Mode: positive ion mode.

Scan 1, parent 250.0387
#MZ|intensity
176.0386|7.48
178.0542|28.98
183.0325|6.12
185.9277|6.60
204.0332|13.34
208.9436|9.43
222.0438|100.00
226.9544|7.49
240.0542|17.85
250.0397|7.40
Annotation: Likely calcium adduct ion: CaC10H12NO4+. Retention 1.1 min.

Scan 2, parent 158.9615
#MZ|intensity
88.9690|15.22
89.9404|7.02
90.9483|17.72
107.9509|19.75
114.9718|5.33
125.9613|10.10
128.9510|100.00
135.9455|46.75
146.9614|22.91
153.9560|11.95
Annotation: Reads as inorganic or metal-containing ion. Retention 1.3 min.

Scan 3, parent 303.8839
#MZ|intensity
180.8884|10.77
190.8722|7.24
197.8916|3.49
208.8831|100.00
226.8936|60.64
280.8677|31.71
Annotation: Reads as inorganic or metal-containing ion. Retention 0.3 min.

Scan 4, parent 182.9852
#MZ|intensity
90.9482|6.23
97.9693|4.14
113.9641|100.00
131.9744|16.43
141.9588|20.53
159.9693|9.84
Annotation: Reads as inorganic or metal-containing ion. Retention 0.3 min.

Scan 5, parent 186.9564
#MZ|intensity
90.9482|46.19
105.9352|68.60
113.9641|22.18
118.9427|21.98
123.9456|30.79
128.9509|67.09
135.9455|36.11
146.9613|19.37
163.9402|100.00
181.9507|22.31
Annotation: Reads as inorganic or metal-containing ion. Retention 1.2 min.

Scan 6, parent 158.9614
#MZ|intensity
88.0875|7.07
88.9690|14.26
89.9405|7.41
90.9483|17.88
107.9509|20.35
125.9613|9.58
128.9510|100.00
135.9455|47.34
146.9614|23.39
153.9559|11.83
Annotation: Reads as inorganic or metal-containing ion. Retention 0.6 min.

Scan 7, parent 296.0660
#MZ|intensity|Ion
86.0971|12.11|C5H12N+
104.1075|100.00|C5H14NO+ choline
236.9926|30.25|C5H11KO6P+ from *CCOP(=O)([O-])OCC(O)CO
296.0661|30.22|C8H20KNO6P+ (precursor)
Annotation: Likely Glycero-3-phosphocholine, C[N+](C)(C)CCOP(=O)([O-])OCC(O)CO (C8H20NO6P, [M+K]+). Class: Glycerophospholipids. Retention 0.6 min.
Structure candidates for C8H20NO6P [M+K]+, most likely first: Glycero-3-phosphocholine, C[N+](C)(C)CCOP(=O)([O-])OCC(O)CO, p=70% | not listed, p=30%

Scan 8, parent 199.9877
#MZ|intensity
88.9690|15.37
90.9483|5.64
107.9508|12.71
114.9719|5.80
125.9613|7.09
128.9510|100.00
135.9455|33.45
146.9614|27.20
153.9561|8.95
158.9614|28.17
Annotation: Reads as inorganic or metal-containing ion. Retention 1.1 min.

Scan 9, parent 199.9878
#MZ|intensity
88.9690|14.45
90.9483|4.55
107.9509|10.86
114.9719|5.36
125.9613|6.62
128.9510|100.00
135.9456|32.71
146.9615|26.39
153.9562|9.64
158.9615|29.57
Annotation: Reads as inorganic or metal-containing ion. Retention 0.5 min.

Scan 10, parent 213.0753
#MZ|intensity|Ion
88.0766|4.98|C4H10NO+ loss of C2H4KN3O
110.0717|100.00|C5H8N3+ loss of CH6KNO2
122.0717|8.84|C6H8N3+ loss of H6KNO2
150.0668|6.60|
156.0768|33.13|C6H10N3O2+ loss of H4KN
167.0935|10.70|
178.0617|7.07|
195.0880|12.99|
196.0484|41.75|C6H11KN3O2+ loss of NH3
213.0751|17.79|C6H14KN4O2+ (precursor)
Annotation: C6H14KN4O2+; most likely C6H14N4O2 as [M+K]+. No structure assigned. Another ion of the same compound would help confirm this. Retention 0.6 min.

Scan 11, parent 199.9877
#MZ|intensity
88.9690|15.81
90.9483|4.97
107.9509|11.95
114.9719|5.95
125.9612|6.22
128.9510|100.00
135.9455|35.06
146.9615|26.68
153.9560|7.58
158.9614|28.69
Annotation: Reads as inorganic or metal-containing ion. Retention 2.1 min.

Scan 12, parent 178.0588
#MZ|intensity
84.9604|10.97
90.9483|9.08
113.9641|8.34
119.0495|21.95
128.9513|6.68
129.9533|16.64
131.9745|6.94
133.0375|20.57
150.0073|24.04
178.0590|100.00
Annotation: The ion is C6H9N3NaO2+. Retention 0.6 min.

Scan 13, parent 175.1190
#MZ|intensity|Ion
112.0873|10.78|C5H10N3+ loss of CH5NO2
114.1029|2.47|
116.0709|81.54|C5H10NO2+ from *CCCC(N)C(=O)O
130.0976|33.20|C5H12N3O+ loss of CH3NO
157.1085|6.34|C6H13N4O+ loss of H2O
158.0925|29.32|C6H12N3O2+ loss of NH3
175.1190|100.00|C6H15N4O2+ (precursor)
Annotation: Likely Arginine, NC(N)=NCCCC(N)C(=O)O (C6H14N4O2, [M+H]+). Retention 0.6 min.
Structure candidates for C6H14N4O2 [M+H]+, most likely first: Arginine, NC(N)=NCCCC(N)C(=O)O, p=89% | not listed, p=11%

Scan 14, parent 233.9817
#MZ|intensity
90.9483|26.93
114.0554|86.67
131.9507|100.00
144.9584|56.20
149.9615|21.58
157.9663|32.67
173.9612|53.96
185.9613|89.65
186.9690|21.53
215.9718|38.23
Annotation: Reads as inorganic or metal-containing ion. Retention 0.6 min.

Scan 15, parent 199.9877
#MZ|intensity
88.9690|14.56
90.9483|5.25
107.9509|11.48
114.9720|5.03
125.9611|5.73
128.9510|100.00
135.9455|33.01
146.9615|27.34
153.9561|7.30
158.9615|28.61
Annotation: Reads as inorganic or metal-containing ion. Retention 1.8 min.

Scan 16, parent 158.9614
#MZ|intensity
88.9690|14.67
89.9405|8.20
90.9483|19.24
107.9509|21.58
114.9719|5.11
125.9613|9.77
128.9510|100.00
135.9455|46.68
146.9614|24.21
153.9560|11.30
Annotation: Reads as inorganic or metal-containing ion. Retention 2.0 min.

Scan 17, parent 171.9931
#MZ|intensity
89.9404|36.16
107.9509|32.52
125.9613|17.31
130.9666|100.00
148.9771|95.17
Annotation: Reads as inorganic or metal-containing ion. Retention 1.4 min.

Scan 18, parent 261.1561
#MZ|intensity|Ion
84.0815|89.70|C5H10N+ loss of C5H11N3O4
84.9603|11.22|
129.1025|100.00|C6H13N2O+ loss of C4H8N2O3
130.0865|27.78|C6H12NO2+ loss of C4H9N3O2
147.1130|33.11|C6H15N2O2+ loss of C4H6N2O2
209.0923|27.29|
226.1186|22.63|C10H16N3O3+ loss of H2O + NH3
237.9086|41.87|
244.1291|21.78|
261.1554|58.15|C10H21N4O4+ (precursor)
Annotation: Tentatively Asparaginyl-Lysine, NCCCCC(NC(=O)C(N)CC(N)=O)C(=O)O or a related isomer (C10H20N4O4, [M+H]+). Class: Carboxylic acids and derivatives. Retention 0.5 min.
Structure candidates for C10H20N4O4 [M+H]+, most likely first: Asparaginyl-Lysine, NCCCCC(NC(=O)C(N)CC(N)=O)C(=O)O, p=62% | not listed, p=38%

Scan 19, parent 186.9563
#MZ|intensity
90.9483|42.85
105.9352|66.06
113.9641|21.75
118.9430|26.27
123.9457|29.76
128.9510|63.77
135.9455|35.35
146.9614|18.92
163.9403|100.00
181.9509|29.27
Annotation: Reads as inorganic or metal-containing ion. Retention 0.3 min.

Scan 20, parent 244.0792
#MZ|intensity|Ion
84.0815|2.98|C5H10N+ loss of C3H5NaO6
112.0510|5.81|
116.0710|5.26|C5H10NO2+ loss of C3H5NaO4
129.1025|3.13|
186.9695|3.62|
197.9610|6.63|
203.0529|65.92|C6H12NaO6+ loss of C2H3N
214.9629|3.26|
226.0688|17.33|C8H13NNaO5+ loss of H2O
244.0792|100.00|C8H15NNaO6+ (precursor)
Annotation: C8H15NNaO6+; most likely C8H15NO6 as [M+Na]+. No structure assigned. Retention 0.6 min.
Structure candidates for C8H15NO6 [M+Na]+, most likely first: N#CCC(O)C(O)C(O)C(O)C(O)CO (in silico), p=14% | not listed, p=86%

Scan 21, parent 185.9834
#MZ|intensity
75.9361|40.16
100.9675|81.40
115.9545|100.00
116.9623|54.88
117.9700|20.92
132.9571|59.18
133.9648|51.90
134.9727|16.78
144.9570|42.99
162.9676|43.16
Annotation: Reads as inorganic or metal-containing ion. Retention 0.5 min.

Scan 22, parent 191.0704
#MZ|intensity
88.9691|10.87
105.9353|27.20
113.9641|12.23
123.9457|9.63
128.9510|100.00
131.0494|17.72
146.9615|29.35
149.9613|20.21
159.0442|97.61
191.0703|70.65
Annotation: The ion is C11H11O3+. Some main peaks are unassigned, so the spectrum may be mixed. Retention 0.9 min.

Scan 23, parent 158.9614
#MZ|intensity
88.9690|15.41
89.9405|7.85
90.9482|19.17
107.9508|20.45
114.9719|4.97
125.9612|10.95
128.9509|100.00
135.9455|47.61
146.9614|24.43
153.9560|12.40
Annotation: Reads as inorganic or metal-containing ion. Retention 1.6 min.

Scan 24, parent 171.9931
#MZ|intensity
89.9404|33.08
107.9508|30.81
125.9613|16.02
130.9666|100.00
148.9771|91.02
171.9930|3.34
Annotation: Reads as inorganic or metal-containing ion. Retention 2.4 min.

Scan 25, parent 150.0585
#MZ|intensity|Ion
86.0971|5.29|C5H12N+ loss of O2S
87.0269|12.16|C4H7S+ loss of CH5NO2
99.0038|7.76|
102.0555|32.23|C4H8NO2+ loss of CH4S
104.0533|100.00|C4H10NS+ loss of CH2O2
105.9352|9.12|
122.0196|27.98|
132.0038|14.32|
133.0320|84.33|C5H9O2S+ loss of NH3
150.0580|12.90|C5H12NO2S+ (precursor)
Annotation: Likely Methionine, CSCCC(N)C(=O)O (C5H11NO2S, [M+H]+). Retention 0.8 min.
Structure candidates for C5H11NO2S [M+H]+, most likely first: Methionine, CSCCC(N)C(=O)O, p=89% | not listed, p=11%

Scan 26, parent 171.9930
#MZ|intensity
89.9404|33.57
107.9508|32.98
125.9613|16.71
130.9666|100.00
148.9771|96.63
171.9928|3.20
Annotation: Reads as inorganic or metal-containing ion. Retention 0.3 min.

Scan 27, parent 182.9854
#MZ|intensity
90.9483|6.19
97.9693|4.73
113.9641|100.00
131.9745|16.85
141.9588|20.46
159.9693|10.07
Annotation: Reads as inorganic or metal-containing ion. Retention 0.7 min.

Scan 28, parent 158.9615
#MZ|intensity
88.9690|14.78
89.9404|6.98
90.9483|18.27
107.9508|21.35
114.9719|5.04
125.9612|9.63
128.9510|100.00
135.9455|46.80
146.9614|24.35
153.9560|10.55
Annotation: Reads as inorganic or metal-containing ion. Retention 2.4 min.

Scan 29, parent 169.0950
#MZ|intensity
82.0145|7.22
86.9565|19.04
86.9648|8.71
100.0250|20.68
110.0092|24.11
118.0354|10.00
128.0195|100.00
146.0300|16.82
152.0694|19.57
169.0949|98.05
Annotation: Likely magnesium adduct ion: MgC7H15NO2+. Retention 0.6 min.

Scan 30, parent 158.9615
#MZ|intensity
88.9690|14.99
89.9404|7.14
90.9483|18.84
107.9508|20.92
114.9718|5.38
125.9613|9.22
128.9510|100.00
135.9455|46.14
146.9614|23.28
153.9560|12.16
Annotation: Reads as inorganic or metal-containing ion. Retention 0.9 min.

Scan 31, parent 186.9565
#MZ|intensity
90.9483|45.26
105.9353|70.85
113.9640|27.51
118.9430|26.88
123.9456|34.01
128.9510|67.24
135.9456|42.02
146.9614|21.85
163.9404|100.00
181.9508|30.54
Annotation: Reads as inorganic or metal-containing ion. Retention 1.7 min.

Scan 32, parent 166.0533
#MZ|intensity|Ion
75.0270|100.00|C3H7S+ loss of C2H5NO3
84.0449|3.16|
102.0554|95.85|C4H8NO2+ from *CCC(N)C(=O)O
121.0321|4.84|C4H9O2S+ loss of CH3NO
131.0163|3.55|
149.0268|89.94|C5H9O3S+ loss of NH3
166.0533|59.72|C5H12NO3S+ (precursor)
Annotation: Likely Methionine sulfoxide, C[S+]([O-])CCC(N)C(=O)O (C5H11NO3S, [M+H]+). Class: Carboxylic acids and derivatives. Retention 0.6 min.
Structure candidates for C5H11NO3S [M+H]+, most likely first: Methionine sulfoxide, C[S+]([O-])CCC(N)C(=O)O, p=87% | not listed, p=13%

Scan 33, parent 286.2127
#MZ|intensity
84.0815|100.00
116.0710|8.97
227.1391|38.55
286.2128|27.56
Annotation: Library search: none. Candidate ion formulas, none certain: C14H28N3O3+ (score 0.80, explains 87%). Top candidate: [M+H]+ of C14H27N3O3. Assuming C14H28N3O3+: peaks explained: 227.1391 C11H19N2O3+, 116.0710 C5H10NO2+, 84.0815 C5H10N+. Mass differences fit C3H9N to 227.1391. Retention 0.6 min.

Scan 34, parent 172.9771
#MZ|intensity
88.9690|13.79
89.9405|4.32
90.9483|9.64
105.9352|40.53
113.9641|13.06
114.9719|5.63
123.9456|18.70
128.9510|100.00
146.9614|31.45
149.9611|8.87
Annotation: Reads as inorganic or metal-containing ion. Retention 0.8 min.

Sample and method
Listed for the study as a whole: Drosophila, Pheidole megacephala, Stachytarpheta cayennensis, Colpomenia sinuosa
Mass spectrometer: Q Exactive
Preparation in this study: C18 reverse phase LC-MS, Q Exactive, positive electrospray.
Sample: method: C18 reverse phase, positive mode, Q Exactive; extract: methanol-water (4:1); material: insect; latitude and longitude as deposited: 21.63 N, 158.05 W
Title: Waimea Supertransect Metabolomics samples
